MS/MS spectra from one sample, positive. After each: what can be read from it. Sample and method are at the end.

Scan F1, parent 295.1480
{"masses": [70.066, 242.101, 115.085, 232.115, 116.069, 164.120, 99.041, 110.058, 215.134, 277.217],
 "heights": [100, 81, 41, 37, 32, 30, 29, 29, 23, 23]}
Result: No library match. Formula: undetermined. Mass differences fit C6H12O6 to 115.085. Fragments with one fitting formula: 116.069 C5H10NO2+, 115.085 C5H11N2O+, 70.066 C4H8N+.

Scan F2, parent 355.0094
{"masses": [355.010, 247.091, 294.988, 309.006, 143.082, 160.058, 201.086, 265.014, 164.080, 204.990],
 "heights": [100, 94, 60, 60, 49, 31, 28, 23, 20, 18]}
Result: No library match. Formula: undetermined. Mass differences fit CH2O2 to 309.006, C2H4O2 to 294.988.

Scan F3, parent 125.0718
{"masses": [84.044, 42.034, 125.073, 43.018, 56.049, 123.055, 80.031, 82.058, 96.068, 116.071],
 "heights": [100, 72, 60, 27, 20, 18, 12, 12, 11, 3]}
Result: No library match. Formula: undetermined. Fragments with one fitting formula: 56.049 C3H6N+, 43.018 C2H3O+, 42.034 C2H4N+.

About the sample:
Species: Homo sapiens
MS platform: 6545 Q-TOF LC/MS
Dataset: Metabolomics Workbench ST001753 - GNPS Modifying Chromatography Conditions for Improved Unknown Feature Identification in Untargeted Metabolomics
